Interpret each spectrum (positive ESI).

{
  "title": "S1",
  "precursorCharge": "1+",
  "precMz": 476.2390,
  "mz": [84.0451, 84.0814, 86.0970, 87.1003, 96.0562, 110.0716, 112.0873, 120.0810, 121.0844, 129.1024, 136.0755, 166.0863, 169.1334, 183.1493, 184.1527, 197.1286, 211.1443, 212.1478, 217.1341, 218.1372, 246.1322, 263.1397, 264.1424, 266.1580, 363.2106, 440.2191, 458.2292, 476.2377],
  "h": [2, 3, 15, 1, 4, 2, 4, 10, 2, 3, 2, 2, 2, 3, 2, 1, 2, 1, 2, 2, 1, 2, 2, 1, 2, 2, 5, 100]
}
Precursor loses H2O to 458.2292, 2 H2O to 440.2191. Best ion formula, uncertain: C24H34N3O7+. Another ion of the same compound would help confirm this. Confidence 0.80. Observed at 5.2 min.

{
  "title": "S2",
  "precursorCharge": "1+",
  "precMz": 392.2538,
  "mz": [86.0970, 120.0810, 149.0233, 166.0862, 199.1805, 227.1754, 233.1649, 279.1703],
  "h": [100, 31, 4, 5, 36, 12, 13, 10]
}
[M+H]+ of C21H33N3O4; a weak lead is Leu-Ile-Phe, CCC(C)C(NC(=O)C(N)CC(C)C)C(=O)NC(Cc1ccccc1)C(=O)O or something close to it. Confidence 0.52. Observed at 5.2 min.
Chance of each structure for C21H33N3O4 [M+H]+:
  Leu-Leu-Phe, CC(C)CC(N)C(=O)NC(CC(C)C)C(=O)NC(Cc1ccccc1)C(=O)O (14%)
  Ile-Leu-Phe, CCC(C)C(N)C(=O)NC(CC(C)C)C(=O)NC(Cc1ccccc1)C(=O)O (5%)
  Ile-Ile-Phe, CCC(C)C(N)C(=O)NC(C(=O)NC(Cc1ccccc1)C(=O)O)C(C)CC (4%)
  Leu-Ile-Phe, CCC(C)C(NC(=O)C(N)CC(C)C)C(=O)NC(Cc1ccccc1)C(=O)O (3%)
  something else (74%)

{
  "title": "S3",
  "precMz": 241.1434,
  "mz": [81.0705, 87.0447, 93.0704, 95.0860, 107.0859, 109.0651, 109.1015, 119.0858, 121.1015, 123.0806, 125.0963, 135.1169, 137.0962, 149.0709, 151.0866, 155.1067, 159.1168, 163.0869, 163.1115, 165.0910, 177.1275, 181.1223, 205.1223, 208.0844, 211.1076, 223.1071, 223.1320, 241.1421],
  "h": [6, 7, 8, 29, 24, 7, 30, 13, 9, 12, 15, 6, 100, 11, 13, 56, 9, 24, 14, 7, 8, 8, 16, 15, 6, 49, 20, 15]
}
Precursor loses 2 H2O to 205.1223, C5H8O4 to 109.1015, C6H10O4 to 95.0860. Likely formula C13H20O4 ([M+H]+, ion C13H21O4+). Confidence 0.77. Observed at 5.3 min.

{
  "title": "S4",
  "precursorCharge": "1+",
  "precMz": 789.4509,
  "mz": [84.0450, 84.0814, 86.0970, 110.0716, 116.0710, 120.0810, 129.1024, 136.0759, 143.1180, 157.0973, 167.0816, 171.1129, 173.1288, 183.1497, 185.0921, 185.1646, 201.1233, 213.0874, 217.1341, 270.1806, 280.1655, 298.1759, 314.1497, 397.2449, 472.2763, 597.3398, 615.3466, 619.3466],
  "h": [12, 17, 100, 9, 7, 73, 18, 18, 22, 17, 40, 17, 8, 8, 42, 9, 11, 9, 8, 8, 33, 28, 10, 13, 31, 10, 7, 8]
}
Likely formula C38H60N8O10 ([M+H]+, ion C38H61N8O10+). Confidence 0.90. Observed at 5.5 min.

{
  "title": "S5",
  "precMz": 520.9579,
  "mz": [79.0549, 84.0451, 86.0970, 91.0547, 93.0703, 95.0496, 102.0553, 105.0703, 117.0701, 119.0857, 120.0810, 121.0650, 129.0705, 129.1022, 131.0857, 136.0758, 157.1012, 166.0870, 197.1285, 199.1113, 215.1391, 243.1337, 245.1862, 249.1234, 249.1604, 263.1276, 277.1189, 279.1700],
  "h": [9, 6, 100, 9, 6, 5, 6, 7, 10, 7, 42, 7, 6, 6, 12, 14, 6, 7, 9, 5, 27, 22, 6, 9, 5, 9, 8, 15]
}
Small ions: 136.0758 C8H10NO+, 120.0810 C8H10N+, 86.0970 C5H12N+. Possible markers: 120.0810 (phenylalanine immonium), 86.0970 (leucine or isoleucine immonium). No formula scored well. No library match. Observed at 5.6 min.

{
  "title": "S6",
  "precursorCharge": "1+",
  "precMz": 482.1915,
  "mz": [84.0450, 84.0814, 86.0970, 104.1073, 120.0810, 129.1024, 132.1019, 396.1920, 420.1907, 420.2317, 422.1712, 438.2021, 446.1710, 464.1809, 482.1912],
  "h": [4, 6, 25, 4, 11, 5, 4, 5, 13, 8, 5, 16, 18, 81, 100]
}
Precursor loses H2O to 464.1809, 2 H2O to 446.1710, CO2 to 438.2021. Likely formula C25H27N3O7 ([M+H]+, ion C25H28N3O7+). Observed at 5.6 min.

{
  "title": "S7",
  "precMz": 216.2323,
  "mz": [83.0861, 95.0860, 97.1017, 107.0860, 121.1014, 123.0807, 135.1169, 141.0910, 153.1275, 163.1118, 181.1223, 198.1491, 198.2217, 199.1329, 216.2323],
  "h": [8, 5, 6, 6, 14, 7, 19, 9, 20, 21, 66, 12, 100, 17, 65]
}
Precursor loses H2O to 198.2217. Likely formula C13H29NO ([M+H]+, ion C13H30NO+). Observed at 5.7 min.

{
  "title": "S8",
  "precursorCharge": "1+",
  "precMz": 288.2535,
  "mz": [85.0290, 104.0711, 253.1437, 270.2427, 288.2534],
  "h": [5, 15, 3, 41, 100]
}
Precursor loses H2O to 270.2427. Likely formula C16H33NO3 ([M+H]+, ion C16H34NO3+). Confidence 0.76. Observed at 5.8 min.
Chance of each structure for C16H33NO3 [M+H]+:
  carboxymethyl-(2-hydroxydodecyl)-dimethylazanium, CCCCCCCCCCC(O)C[N+](C)(C)CC(=O)[O-] (30%)
  something else (70%)

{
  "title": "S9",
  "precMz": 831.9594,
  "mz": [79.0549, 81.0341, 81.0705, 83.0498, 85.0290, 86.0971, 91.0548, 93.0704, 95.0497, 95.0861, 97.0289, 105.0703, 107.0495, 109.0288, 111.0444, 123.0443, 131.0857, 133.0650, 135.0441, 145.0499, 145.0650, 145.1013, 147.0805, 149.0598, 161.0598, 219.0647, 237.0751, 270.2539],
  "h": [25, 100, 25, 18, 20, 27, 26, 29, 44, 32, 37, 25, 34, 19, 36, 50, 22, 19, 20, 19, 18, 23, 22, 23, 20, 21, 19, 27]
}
Small ions: 123.0443 C7H7O2+, 97.0289 C5H5O2+, 95.0497 C6H7O+. No formula scored well. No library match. Observed at 6.1 min.

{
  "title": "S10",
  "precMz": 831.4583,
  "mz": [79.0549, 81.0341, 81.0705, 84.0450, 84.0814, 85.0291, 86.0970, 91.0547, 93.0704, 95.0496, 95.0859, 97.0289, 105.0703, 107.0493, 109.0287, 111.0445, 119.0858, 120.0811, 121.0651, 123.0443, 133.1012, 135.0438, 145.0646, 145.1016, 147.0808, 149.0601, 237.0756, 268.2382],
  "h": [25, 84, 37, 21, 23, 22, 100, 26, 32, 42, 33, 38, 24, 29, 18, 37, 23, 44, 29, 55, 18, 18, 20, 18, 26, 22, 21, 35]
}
Small ions: 123.0443 C7H7O2+, 120.0811 C8H10N+, 86.0970 C5H12N+. Possible markers: 120.0811 (phenylalanine immonium), 86.0970 (leucine or isoleucine immonium). No formula scored well. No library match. Observed at 6.3 min.

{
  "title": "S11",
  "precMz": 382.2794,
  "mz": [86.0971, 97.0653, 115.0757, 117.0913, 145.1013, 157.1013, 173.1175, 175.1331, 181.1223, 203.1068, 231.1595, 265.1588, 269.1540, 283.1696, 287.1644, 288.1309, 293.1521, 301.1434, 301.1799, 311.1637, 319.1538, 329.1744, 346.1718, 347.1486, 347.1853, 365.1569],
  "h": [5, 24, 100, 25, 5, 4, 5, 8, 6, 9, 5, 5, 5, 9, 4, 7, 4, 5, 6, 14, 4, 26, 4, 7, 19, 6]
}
Likely formula C18H36O7 ([M+NH4]+, ion C18H40NO7+). Likely class: Organooxygen compounds. A better scan would help confirm this. Confidence 0.92. Observed at 6.4 min.

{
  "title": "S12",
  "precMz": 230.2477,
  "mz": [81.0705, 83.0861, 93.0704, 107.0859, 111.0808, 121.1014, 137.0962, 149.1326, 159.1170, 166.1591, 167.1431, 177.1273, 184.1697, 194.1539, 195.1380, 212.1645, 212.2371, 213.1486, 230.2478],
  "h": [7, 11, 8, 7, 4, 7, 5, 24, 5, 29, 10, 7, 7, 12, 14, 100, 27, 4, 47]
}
Precursor loses H2O to 212.2371. Likely formula C14H31NO ([M+H]+, ion C14H32NO+). Much of the strong signal is not assigned to this ion. Observed at 6.5 min.

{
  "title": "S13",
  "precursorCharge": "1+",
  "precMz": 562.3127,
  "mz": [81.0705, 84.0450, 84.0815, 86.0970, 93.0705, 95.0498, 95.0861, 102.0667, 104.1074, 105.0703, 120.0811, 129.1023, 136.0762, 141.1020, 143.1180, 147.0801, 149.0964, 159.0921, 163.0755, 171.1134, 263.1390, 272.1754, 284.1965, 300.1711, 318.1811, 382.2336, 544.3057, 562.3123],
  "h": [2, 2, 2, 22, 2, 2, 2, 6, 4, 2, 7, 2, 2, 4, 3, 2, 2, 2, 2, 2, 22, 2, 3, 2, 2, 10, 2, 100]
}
Small ions: 120.0811 C8H10N+, 102.0667 C3H8N3O+, 86.0970 C5H12N+. Possible markers: 120.0811 (phenylalanine immonium), 86.0970 (leucine or isoleucine immonium). Formula candidates: C29H44N3O8+, score 0.15. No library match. Observed at 6.5 min.

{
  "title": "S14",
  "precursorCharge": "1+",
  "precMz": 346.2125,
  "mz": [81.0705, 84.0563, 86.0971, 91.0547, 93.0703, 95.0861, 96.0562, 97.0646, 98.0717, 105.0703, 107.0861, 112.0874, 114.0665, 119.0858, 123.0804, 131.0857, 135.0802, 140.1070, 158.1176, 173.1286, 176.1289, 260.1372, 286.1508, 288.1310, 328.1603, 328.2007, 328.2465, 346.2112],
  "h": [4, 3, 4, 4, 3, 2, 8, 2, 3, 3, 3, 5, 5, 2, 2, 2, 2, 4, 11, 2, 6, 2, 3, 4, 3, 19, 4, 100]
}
Best ion formula, uncertain: C19H28N3O3+. Confidence 0.65. Observed at 6.8 min.

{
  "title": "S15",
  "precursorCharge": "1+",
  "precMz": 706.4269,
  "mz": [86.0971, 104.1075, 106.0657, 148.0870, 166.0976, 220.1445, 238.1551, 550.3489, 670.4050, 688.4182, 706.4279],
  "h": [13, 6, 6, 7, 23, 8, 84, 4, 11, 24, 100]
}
Precursor loses H2O to 688.4182. Small ions: 166.0976 C8H12N3O+, 148.0870 C8H10N3+, 106.0657 C7H8N+. No formula scored well. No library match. Observed at 7.2 min.

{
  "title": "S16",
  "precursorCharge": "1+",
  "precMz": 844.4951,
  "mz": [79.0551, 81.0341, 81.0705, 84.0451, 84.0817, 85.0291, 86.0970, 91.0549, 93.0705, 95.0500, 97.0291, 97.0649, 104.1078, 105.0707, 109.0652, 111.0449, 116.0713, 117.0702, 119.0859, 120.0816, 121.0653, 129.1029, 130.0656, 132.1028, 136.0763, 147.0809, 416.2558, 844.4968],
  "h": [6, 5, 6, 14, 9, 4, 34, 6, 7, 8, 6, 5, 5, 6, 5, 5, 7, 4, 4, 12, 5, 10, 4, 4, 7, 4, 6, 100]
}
Small ions: 136.0763 C8H10NO+, 129.1029 C6H13N2O+, 86.0970 C5H12N+. Possible markers: 136.0763 (tyrosine immonium), 86.0970 (leucine or isoleucine immonium). No formula scored well. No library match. Observed at 7.4 min.

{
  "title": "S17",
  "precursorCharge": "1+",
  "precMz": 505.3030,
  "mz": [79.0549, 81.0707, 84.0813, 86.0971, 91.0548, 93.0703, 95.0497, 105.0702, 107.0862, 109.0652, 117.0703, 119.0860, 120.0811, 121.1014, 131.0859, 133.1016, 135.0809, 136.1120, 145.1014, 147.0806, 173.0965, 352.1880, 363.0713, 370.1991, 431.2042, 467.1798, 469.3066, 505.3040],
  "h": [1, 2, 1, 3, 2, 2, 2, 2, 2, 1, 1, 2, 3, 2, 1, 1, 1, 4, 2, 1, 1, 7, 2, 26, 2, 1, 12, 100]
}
Small ions: 136.1120 C9H14N+, 120.0811 C8H10N+, 93.0703 C7H9+. No formula scored well. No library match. Observed at 7.5 min.

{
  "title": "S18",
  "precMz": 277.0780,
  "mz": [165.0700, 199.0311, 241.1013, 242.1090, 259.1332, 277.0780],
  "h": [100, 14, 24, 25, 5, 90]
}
Precursor loses HCl to 241.1013, C6H6 to 199.0311. [M+H-H2O]+ of C19H15ClO; best candidate, uncertain: (2-Chlorophenyl)diphenylmethanol, OC(c1ccccc1)(c1ccccc1)c1ccccc1Cl. Likely class: Triphenyl compounds. Confidence 0.66. Observed at 7.9 min.
Chance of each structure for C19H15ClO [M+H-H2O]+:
  (2-Chlorophenyl)diphenylmethanol, OC(c1ccccc1)(c1ccccc1)c1ccccc1Cl (66%)
  (4-chlorophenyl)-diphenylmethanol, OC(c1ccccc1)(c1ccccc1)c1ccc(Cl)cc1 (3%)
  something else (31%)

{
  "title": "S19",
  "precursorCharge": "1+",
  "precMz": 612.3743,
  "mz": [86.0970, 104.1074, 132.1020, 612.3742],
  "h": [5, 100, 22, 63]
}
Small ions: 132.1020 C6H14NO2+, 104.1074 C5H14NO+. Possible markers: 104.1074 (choline). Formula candidates: C32H54NO10+, score 0.84. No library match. Observed at 8.2 min.

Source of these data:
Source given for the study: Lingulodinium
Instrument: Q Exactive
Sample: material: seawater dissolved organic matter (PPL extracted); setting: coastal pier, red tide bloom; method: positive mode
Data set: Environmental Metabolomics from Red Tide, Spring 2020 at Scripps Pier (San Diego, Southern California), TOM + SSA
